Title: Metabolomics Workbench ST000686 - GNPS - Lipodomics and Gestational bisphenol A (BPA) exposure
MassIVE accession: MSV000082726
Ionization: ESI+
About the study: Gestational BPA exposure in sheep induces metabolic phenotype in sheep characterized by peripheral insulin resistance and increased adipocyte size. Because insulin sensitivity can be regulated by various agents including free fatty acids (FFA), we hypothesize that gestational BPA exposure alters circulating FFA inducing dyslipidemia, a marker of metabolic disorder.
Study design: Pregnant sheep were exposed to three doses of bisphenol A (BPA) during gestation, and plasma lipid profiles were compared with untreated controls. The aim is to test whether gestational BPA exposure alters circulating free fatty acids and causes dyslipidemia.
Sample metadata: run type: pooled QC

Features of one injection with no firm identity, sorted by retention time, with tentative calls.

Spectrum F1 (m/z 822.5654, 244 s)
184.0724 [20][C5H15NO4P+]  639.4945 [4]  763.4796 [6]  804.5544 [59][C46H79NO8P+]  822.5613 [100][C46H81NO9P+ precursor]
ID: Likely the lipid PC 38:6;O (C46H80NO9P, [M+H]+). Confidence 0.83.

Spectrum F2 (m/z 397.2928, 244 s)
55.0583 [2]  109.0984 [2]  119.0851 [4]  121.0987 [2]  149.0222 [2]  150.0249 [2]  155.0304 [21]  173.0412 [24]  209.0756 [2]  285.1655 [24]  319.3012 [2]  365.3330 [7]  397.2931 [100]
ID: By mass alone: 119.0851 C9H11+. Tentative formulas, best first: C21H42NaO5+ (71% of fragment height). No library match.

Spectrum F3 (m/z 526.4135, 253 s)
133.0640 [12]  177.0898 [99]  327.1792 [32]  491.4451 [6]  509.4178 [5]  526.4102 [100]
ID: Tentative formulas, best first: C30H56NO6+ (66% of fragment height). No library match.

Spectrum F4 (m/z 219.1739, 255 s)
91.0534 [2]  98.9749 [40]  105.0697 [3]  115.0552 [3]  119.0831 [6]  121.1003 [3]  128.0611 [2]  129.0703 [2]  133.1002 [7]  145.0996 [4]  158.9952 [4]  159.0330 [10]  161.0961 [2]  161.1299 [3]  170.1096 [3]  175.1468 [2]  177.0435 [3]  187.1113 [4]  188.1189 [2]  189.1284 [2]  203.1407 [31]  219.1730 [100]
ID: By mass alone: 121.1003 C9H13+, 105.0697 C8H9+. No formula scored well. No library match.

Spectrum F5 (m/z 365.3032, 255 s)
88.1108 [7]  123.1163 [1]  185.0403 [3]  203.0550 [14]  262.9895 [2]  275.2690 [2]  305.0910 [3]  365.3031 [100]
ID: By mass alone: 123.1163 C9H15+, 88.1108 C5H14N+. No formula scored well. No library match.

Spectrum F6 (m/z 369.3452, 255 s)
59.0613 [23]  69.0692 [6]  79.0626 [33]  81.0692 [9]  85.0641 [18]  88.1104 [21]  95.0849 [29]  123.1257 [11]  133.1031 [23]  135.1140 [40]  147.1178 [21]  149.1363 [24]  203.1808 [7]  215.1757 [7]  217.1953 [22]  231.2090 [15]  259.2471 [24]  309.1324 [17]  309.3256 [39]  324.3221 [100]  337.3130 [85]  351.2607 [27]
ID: Losses from the precursor: CH3NO to 324.3221. By mass alone: 95.0849 C7H11+, 81.0692 C6H9+, 69.0692 C5H9+, 59.0613 C2H7N2+. No formula scored well. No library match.

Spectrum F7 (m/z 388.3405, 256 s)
101.0608 [11]  111.0434 [13][C6H7O2+]  129.0541 [77][C6H9O3+]  147.0643 [23][C6H11O4+]  241.1791 [19]  259.1912 [21][C14H27O4+ from *OC(=O)CCCCC(=O)OCC(CC)CCCC]  371.2259 [5]  371.3159 [100][C22H43O4+]
ID: Likely Di(2-ethylhexyl) adipate, CCCCC(CC)COC(=O)CCCCC(=O)OCC(CC)CCCC (C22H42O4, [M+NH4]+). Likely class: Fatty Acyls. Confidence 0.85.
Candidates for C22H42O4 [M+NH4]+, with the chance of each: Di(2-ethylhexyl) adipate, CCCCC(CC)COC(=O)CCCCC(=O)OCC(CC)CCCC, p=85%; Dioctyl adipate, CCCCCCCCOC(=O)CCCCC(=O)OCCCCCCCC, p=7%; not listed, p=8%

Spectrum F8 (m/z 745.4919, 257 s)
163.1116 [5][C11H15O+]  219.1738 [100][C15H23O+]  728.4646 [13][C44H62N3O6+]  745.4907 [87][C44H65N4O6+ precursor]
ID: [M+NH4]+ of C44H61N3O6; best candidate, uncertain: CC(C)(C)c1cc(Cn2c(=O)n(Cc3cc(C(C)(C)C)c(O)c(C(C)(C)C)c3)c(=O)n(Cc3cc(C(C)(C)C)c(O)c(C(C)(C)C)c3)c2=O)ccc1O. Confidence 0.67.
Candidates for C44H61N3O6 [M+NH4]+, with the chance of each: CC(C)(C)c1cc(Cn2c(=O)n(Cc3cc(C(C)(C)C)c(O)c(C(C)(C)C)c3)c(=O)n(Cc3cc(C(C)(C)C)c(O)c(C(C)(C)C)c3)c2=O)ccc1O, p=67%; not listed, p=33%

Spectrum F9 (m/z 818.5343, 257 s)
184.0724 [16]  635.4672 [19]  759.4576 [21][C41H69NaO9P+]  800.5805 [15]  815.8961 [1]  818.5315 [100][C44H78NNaO9P+ precursor]
ID: Tentatively the lipid PC 36:5;O (C44H78NO9P, [M+Na]+). This ion alone may not settle the call. Confidence 0.68.

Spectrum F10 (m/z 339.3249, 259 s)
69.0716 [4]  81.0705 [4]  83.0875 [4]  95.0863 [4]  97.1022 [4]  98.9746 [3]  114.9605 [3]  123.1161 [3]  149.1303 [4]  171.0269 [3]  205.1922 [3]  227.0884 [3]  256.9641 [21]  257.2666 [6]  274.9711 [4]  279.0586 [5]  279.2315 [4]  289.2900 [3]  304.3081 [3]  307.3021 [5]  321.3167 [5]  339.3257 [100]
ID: Tentative composition C22H43O2+.

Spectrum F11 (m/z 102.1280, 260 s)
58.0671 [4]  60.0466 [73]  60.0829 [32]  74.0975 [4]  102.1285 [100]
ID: Tentative composition C6H16N+. May be an in-source fragment.

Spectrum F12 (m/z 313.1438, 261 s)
65.0403 [5]  91.0541 [75][C7H7+]  149.0224 [100][C8H5O3+]  205.0861 [22][C12H13O3+]  210.9237 [4]  313.1461 [19][C19H21O4+ precursor]
ID: Likely Benzyl butyl phthalate, CCCCOC(=O)c1ccccc1C(=O)OCc1ccccc1 or a close isomer (C19H20O4, [M+H]+). Confidence 0.81.
Candidates for C19H20O4 [M+H]+, with the chance of each: Benzyl butyl phthalate, CCCCOC(=O)c1ccccc1C(=O)OCc1ccccc1, p=48%; not listed, p=52%

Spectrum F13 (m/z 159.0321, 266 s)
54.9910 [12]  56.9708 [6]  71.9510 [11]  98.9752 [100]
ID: Reads as inorganic or metal-containing ion. Confidence 0.80.

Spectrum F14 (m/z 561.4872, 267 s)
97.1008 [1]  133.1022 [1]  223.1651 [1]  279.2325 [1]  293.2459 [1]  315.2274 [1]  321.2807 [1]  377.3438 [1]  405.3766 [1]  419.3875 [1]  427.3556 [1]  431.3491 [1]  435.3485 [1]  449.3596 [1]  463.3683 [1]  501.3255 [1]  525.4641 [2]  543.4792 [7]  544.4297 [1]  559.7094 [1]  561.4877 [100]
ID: Losses from the precursor: 2 H2O to 525.4641. Tentative formulas, best first: C36H65O4+ (51% of fragment height). Top candidate: [M+H]+ of C36H64O4. Assuming C36H65O4+: fragments: 543.4792 C36H63O3+, 525.4641 C36H61O2+, 449.3596 C28H49O4+, 435.3485 C27H47O4+, 431.3491 C28H47O3+, 419.3875 C28H51O2+, 293.2459 C19H33O2+, 279.2325 C18H31O2+, 97.1008 C7H13+. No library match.

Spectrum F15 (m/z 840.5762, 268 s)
184.0718 [2][C5H15NO4P+]  657.5070 [12]  781.5010 [17][C43H74O10P+]  822.5637 [2][C46H81NO9P+]  840.5747 [100][C46H83NO10P+ precursor]
ID: Tentative composition C46H83NO10P+. This ion alone may not settle the call. Confidence 0.55.

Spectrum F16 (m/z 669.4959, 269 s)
146.9814 [1][C2H5NaO4P+]  486.4277 [20]  610.4206 [30][C32H62NNaO6P+]  669.4946 [100][C35H71N2NaO6P+ precursor]
ID: Tentatively the lipid SM 30:1;O2 (C35H71N2O6P, [M+Na]+). Confidence 0.54.

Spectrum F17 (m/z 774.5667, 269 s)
184.0728 [30][C5H15NO4P+]  756.5569 [100][C42H79NO8P+]  774.5677 [45][C42H81NO9P+ precursor]
ID: Likely the lipid PC 34:2;O (C42H80NO9P, [M+H]+). Confidence 0.75.

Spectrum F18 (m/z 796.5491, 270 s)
184.0723 [2][C5H15NO4P+]  613.4816 [18]  737.4751 [25][C41H70O9P+]  778.5388 [4][C44H77NO8P+]  796.5497 [100][C44H79NO9P+ precursor]
ID: Tentative composition C44H79NO9P+. This scan alone may not settle the call. Confidence 0.68.

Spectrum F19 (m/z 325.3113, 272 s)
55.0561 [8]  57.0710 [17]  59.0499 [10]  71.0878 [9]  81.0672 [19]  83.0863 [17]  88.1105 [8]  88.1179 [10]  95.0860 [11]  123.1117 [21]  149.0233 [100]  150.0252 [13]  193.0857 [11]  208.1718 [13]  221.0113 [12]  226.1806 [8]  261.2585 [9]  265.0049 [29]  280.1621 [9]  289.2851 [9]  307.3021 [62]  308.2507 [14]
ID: Tentative composition C21H41O2+.

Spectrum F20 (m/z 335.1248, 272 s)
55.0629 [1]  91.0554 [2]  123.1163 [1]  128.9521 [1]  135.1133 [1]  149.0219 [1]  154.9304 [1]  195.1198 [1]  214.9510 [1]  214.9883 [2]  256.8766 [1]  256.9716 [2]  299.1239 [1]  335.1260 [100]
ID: Ion formula C19H20NaO4+; adduct and structure open. This ion alone may not settle the call.

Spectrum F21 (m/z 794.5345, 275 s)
611.4639 [26]  735.4578 [35][C39H69NaO9P+]  794.5319 [100][C42H78NNaO9P+ precursor]
ID: Likely the lipid PC 34:3;O (C42H78NO9P, [M+Na]+). Confidence 0.82.

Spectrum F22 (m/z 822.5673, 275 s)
184.0723 [18][C5H15NO4P+]  639.4954 [9]  763.4872 [14][C43H72O9P+]  804.5556 [60][C46H79NO8P+]  822.5627 [100][C46H81NO9P+ precursor]
ID: Likely the lipid PC 38:6;O (C46H80NO9P, [M+H]+). Confidence 0.82.
